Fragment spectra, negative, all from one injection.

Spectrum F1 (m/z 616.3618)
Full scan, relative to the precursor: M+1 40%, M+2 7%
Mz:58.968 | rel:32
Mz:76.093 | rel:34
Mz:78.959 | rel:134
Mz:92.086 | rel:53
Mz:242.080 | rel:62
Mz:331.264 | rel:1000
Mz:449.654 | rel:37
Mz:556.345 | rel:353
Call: Tentatively the lipid LPC 22:4 (C30H54NO7P, [M+HCOO]-). Confidence 0.51. RT = 822 s Collision energy 40.
Peaks:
- 331.264 = C22H35O2-
- 242.080 = C7H17NO6P-
- 78.959 = O3P-

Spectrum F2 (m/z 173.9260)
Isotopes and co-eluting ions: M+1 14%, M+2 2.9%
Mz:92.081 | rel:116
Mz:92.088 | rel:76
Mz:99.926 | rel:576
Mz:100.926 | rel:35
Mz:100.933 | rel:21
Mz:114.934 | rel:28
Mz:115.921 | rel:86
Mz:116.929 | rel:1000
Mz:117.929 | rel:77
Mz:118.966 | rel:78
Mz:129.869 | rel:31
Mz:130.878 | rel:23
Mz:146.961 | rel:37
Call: Likely inorganic or metal-containing ion. Confidence 0.80. RT = 932 s Collision energy 40.

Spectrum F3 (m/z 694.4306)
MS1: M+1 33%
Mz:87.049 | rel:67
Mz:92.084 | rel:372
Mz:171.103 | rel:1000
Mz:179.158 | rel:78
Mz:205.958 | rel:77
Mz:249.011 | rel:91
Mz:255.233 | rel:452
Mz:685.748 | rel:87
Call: Likely the lipid PC 25:1;O (C33H64NO9P, [M+HCOO]-). Confidence 0.85. RT = 907 s Collision energy 40.
Peaks:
- 255.233 = C16H31O2-
- 171.103 = C9H15O3-

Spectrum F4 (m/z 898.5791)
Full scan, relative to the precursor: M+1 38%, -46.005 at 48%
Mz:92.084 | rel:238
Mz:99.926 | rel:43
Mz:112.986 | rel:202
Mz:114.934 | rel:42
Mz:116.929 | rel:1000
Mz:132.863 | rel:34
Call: Ion formula probably C48H85NO12P-. This ion alone may not settle the call. Some main peaks are unassigned, so the spectrum may be mixed. RT = 869 s Collision energy 40.

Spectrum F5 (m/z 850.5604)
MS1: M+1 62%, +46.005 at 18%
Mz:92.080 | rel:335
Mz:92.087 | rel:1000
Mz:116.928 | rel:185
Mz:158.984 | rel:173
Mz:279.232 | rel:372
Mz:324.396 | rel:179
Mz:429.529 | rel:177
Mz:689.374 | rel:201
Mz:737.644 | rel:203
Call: Ion formula probably C47H81NO10P-. Some main peaks are unassigned, so the spectrum may be mixed. RT = 838 s Collision energy 40.

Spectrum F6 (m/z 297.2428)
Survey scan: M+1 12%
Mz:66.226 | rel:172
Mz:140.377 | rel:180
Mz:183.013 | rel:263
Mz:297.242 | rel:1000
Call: Ion formula probably C18H33O3-. A better scan would help confirm this. RT = 899 s Collision energy 40.

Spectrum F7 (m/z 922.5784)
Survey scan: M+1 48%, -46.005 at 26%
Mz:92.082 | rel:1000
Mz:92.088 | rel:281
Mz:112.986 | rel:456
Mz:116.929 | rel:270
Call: Ion formula probably C48H86NNaO12P-. This ion alone may not settle the call. Some main peaks are unassigned, so the spectrum may be mixed. RT = 850 s Collision energy 40.

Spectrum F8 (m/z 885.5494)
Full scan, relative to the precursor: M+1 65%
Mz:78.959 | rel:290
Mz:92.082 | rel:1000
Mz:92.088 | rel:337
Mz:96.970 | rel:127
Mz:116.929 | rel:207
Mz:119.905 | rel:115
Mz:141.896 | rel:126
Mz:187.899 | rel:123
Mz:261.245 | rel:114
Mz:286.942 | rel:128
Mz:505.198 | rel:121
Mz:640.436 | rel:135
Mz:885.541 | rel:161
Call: Ion formula probably C47H82O13P-. A better scan would help confirm this. Some main peaks are unassigned, so the spectrum may be mixed. RT = 891 s Collision energy 40.

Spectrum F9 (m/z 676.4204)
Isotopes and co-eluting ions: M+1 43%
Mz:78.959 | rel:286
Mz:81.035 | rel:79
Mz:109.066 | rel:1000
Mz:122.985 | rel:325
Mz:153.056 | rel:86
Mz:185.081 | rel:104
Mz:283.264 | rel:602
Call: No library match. Tentative formulas, best first: C34H63NO10P- 0.62. Top candidate: [M-H]- of C34H64NO10P. If C34H63NO10P-: fragment formulas: 283.264 C18H35O2-, 185.081 C9H13O4-, 153.056 C8H9O3-, 122.985 C2H4O4P-, 109.066 C7H9O-, 81.035 C5H5O-, 78.959 O3P-. RT = 927 s Collision energy 40.

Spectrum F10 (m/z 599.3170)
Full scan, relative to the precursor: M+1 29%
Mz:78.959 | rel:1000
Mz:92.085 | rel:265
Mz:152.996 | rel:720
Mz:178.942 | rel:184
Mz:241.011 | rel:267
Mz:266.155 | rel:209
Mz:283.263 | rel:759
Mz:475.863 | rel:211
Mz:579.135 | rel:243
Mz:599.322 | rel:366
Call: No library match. Tentative formulas, best first: C25H53N4O6P2S- 0.21. RT = 854 s Collision energy 40.

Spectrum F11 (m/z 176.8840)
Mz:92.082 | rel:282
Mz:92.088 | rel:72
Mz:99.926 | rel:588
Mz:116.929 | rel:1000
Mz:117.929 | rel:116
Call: Likely inorganic or metal-containing ion. Confidence 0.80. The spectrum may be mixed. RT = 844 s Collision energy 40.

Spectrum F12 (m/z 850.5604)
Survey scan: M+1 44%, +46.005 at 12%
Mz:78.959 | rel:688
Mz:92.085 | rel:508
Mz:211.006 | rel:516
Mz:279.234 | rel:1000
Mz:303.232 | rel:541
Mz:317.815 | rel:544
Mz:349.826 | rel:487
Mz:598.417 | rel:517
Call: Likely the lipid PC 38:6 (C46H80NO8P, [M+HCOO]-). RT = 861 s Collision energy 40.

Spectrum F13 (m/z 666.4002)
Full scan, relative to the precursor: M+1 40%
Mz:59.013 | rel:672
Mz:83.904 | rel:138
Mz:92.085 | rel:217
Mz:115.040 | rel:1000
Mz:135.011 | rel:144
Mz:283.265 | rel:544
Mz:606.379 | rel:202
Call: The ion is C32H61NO11P-. Likely class: Glycerophospholipids. Confidence 0.94. RT = 915 s Collision energy 40.
Peaks:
- 606.379 = C30H57NO9P-
- 283.265 = C18H35O2-
- 115.040 = C5H7O3-
- 59.013 = C2H3O2-

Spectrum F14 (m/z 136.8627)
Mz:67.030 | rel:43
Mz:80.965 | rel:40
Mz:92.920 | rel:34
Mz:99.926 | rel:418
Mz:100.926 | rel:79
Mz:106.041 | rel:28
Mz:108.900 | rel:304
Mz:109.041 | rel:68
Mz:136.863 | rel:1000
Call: Likely inorganic or metal-containing ion. Confidence 0.80. The spectrum may be mixed. RT = 900 s Collision energy 40.

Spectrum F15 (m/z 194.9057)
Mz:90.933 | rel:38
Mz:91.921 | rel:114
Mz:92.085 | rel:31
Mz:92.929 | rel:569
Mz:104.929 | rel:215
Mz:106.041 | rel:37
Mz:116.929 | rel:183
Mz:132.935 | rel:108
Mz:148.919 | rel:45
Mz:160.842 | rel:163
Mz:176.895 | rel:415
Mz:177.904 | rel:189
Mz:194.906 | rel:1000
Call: Likely inorganic or metal-containing ion. Confidence 0.80. The spectrum may be mixed. RT = 904 s Collision energy 40.

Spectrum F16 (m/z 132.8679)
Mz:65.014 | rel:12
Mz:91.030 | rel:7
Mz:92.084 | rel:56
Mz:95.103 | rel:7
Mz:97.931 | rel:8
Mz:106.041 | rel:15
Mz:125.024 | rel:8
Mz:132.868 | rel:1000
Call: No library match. No confident formula. RT = 825 s Collision energy 40.

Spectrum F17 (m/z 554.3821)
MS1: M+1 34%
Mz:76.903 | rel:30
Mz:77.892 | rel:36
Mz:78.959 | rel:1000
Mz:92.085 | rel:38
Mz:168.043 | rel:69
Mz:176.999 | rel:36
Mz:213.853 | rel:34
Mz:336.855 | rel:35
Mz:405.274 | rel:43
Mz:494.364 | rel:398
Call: Tentatively the lipid LPC O-18:0 (C26H56NO6P, [M+HCOO]-). Confidence 0.64. RT = 899 s Collision energy 40.
Peaks:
- 168.043 = C4H11NO4P-
- 78.959 = O3P-

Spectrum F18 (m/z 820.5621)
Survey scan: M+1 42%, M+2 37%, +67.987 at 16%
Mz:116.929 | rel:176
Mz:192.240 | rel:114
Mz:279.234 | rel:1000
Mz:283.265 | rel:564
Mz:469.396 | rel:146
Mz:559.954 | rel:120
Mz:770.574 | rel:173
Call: Tentatively the lipid PC 36:2 (C44H84NO8P, [M+Cl]-). Confidence 0.65. RT = 936 s Collision energy 40.
Peaks:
- 283.265 = C18H35O2-
- 279.234 = C18H31O2-

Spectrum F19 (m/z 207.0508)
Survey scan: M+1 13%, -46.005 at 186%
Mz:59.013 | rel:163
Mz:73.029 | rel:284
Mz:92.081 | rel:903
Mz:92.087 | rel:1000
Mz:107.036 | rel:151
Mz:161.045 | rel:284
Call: The ion is C7H11O7-. Some main peaks are unassigned, so the spectrum may be mixed. RT = 869 s Collision energy 40.

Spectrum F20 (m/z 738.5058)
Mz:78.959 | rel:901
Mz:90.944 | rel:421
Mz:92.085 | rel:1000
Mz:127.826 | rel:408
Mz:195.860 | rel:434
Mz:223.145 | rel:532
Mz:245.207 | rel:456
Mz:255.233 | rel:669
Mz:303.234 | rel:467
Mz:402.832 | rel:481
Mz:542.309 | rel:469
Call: Ion formula probably C41H73NO8P-. A better scan would help confirm this. Some main peaks are unassigned, so the spectrum may be mixed. RT = 875 s Collision energy 40.

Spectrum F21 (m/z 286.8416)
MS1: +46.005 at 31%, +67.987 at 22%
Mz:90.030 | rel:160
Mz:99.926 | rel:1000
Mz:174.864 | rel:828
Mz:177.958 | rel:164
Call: Likely inorganic or metal-containing ion. Confidence 0.65. RT = 821 s Collision energy 40.

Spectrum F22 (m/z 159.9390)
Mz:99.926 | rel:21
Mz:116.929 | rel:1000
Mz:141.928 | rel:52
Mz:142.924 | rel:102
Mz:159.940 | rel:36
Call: Likely inorganic or metal-containing ion. Confidence 0.80. RT = 868 s Collision energy 40.

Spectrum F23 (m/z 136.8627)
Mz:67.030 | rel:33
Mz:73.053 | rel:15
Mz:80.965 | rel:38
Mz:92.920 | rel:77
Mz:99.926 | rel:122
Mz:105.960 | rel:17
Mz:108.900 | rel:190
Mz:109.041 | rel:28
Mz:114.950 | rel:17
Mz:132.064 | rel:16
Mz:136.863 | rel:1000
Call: Likely inorganic or metal-containing ion. Confidence 0.80. RT = 815 s Collision energy 40.

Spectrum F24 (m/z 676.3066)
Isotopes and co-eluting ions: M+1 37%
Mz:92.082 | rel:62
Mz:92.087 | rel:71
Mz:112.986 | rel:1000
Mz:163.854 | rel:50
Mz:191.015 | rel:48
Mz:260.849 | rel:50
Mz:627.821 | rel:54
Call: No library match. Tentative formulas, best first: C40H45F3NO3S- 0.13. RT = 812 s Collision energy 40.

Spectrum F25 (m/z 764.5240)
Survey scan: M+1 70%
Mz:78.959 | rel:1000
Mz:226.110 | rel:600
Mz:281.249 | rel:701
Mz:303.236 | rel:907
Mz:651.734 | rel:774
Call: Likely formula C43H76NO8P ([M-H]-, ion C43H75NO8P-). RT = 890 s Collision energy 40.

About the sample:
Source: Canis lupus familiaris
Instrument: Thermo Q Exactive Orbitrap
Study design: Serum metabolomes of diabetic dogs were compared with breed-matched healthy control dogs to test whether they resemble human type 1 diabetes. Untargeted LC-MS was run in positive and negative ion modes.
Material: serum
Run details: chromatography: Reversed phase; ACE Excel 2 C18-PFP (100 x 2.1mm, 2um)
Project: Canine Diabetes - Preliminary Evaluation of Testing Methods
